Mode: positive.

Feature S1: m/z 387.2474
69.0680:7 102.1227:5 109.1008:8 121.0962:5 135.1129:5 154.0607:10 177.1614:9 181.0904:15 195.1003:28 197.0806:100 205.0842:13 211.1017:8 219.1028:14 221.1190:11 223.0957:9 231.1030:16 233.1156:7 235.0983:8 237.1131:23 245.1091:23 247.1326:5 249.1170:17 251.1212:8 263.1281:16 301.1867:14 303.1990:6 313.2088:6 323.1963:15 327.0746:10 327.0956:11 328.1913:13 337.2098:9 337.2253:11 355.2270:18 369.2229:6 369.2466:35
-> Low-mass fragments fit 154.0607 C6H8N3O2+, 121.0962 C4H13N2O2+, 109.1008 C8H13+. Formula: undetermined. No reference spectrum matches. tR 9.5 min.

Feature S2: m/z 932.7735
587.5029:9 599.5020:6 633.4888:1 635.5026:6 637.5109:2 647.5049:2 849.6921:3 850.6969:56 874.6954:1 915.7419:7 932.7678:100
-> Best ion formula, uncertain: C60H102NO6+. Class: Glycerolipids. A better scan would help confirm this. tR 9.9 min.
Fragment ions: 587.5029 = C38H67O4+; 599.5020 = C39H67O4+; 635.5026 = C42H67O4+; 849.6921 = C55H93O6+; 850.6969 = C54H92NO6+; 915.7419 = C60H99O6+; 932.7678 = C60H102NO6+ precursor

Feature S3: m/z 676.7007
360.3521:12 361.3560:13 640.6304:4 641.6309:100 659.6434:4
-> Likely inorganic or metal-containing ion. tR 9.2 min.

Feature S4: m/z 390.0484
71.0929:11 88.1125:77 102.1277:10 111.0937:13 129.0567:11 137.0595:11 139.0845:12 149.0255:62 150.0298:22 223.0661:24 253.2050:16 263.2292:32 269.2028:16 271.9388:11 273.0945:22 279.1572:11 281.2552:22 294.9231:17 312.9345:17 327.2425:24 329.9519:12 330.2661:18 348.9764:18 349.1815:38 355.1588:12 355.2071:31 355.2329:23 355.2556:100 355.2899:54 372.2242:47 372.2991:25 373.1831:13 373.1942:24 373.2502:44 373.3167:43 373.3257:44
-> Low-mass fragments fit 102.1277 C6H16N+, 88.1125 C5H14N+. Formula: undetermined. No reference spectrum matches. tR 11.1 min.

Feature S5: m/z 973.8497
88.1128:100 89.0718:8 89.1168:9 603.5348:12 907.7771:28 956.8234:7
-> Low-mass fragments fit 89.0718 C3H9N2O+, 88.1128 C5H14N+. Formula: undetermined. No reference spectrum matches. tR 10.6 min.

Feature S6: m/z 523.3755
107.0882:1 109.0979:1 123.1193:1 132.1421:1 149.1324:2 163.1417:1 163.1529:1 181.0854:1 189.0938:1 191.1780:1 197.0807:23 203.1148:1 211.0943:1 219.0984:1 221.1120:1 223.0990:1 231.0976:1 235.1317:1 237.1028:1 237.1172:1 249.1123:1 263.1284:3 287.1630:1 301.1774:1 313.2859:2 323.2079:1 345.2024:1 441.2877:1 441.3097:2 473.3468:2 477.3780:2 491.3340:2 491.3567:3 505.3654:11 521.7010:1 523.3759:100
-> Mass differences fit H2O to 505.3654. Low-mass fragments fit 149.1324 C11H17+. Formula: undetermined. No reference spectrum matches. tR 9.5 min.

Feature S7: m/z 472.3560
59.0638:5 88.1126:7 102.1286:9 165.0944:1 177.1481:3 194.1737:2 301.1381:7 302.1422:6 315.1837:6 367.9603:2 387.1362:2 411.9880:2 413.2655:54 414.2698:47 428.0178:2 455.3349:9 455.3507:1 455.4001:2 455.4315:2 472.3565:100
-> Low-mass fragments fit 102.1286 C6H16N+, 88.1126 C5H14N+. Formula: undetermined. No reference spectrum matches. tR 11.6 min.

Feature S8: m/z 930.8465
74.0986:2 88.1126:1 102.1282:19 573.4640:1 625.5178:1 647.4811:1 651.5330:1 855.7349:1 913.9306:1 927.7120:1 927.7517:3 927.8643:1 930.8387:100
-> Low-mass fragments fit 102.1282 C6H16N+, 88.1126 C5H14N+. Formula: undetermined. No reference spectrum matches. tR 10.2 min.

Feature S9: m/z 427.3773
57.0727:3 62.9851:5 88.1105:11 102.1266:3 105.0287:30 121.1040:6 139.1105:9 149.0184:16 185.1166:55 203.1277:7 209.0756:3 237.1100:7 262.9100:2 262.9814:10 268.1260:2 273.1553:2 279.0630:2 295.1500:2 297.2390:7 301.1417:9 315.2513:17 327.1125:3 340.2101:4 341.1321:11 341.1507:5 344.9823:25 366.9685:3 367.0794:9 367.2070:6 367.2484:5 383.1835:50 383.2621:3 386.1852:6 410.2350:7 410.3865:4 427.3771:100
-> Likely formula C26H50O4 ([M+H]+, ion C26H51O4+). tR 11.5 min.

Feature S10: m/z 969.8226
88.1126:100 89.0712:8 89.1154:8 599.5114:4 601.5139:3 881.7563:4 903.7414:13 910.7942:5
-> Low-mass fragments fit 89.0712 C3H9N2O+, 88.1126 C5H14N+. Formula: undetermined. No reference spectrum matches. tR 10.3 min.

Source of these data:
Run type: pooled QC
Method: positive mode
Data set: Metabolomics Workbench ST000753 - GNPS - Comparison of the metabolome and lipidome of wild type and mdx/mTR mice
Keywords: Metabolomics Workbench, ST000753, MS analysis
